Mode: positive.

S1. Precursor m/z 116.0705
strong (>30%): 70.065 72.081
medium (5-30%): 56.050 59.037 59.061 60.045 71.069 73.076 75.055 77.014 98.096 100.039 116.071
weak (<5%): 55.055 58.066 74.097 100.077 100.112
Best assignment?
Likely Proline, O=C(O)C1CCCN1 (C5H9NO2, [M+H]+). Likely class: Carboxylic acids and derivatives. Confidence 0.71. Observed at 5.9 min.
Structure candidates for C5H9NO2 [M+H]+, most likely first: 71% Proline, O=C(O)C1CCCN1; 5% 2-(prop-1-enylamino)acetic acid, CC=CNCC(=O)O; 24% not listed
Annotated peaks: 55.055 = C4H7+ loss of CH3NO2; 56.050 = C3H6N+ loss of C2H4O2; 58.066 = C3H8N+ loss of C2H2O2; 60.045 = C2H6NO+ loss of C3H4O; 70.065 = C4H8N+ pyrrolinium (proline/pyrrolidine immonium); 72.081 = C4H10N+ loss of CO2; 100.039 = C4H6NO2+ loss of CH4; 116.071 = C5H10NO2+ (precursor)

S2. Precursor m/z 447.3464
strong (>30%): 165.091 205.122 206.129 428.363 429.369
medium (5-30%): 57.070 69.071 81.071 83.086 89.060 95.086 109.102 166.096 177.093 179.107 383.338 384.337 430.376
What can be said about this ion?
Tentative composition C28H47O4+. A better scan would help confirm this. Confidence 0.72. Observed at 5.9 min.
Annotated peaks: 57.070 = C4H9+; 69.071 = C5H9+; 81.071 = C6H9+; 83.086 = C6H11+; 95.086 = C7H11+; 109.102 = C8H13+; 165.091 = C10H13O2+; 179.107 = C11H15O2+; 205.122 = C13H17O2+; 206.129 = C13H18O2+•

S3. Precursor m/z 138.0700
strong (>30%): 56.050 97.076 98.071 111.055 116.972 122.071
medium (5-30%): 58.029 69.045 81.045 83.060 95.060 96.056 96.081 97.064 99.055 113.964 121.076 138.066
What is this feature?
No annotation. Observed at 5.9 min.

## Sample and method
Source: Mus musculus
Instrument: Q Exactive
Time: age 12 weeks
Medium: high-fat diet
Genotype: Ldlr knockout
Material: feces
Health: obstructive sleep apnea model
Method: RPLC positive mode Q Exactive
Treatment: intermittent hypoxia and hypercapnia
Dataset: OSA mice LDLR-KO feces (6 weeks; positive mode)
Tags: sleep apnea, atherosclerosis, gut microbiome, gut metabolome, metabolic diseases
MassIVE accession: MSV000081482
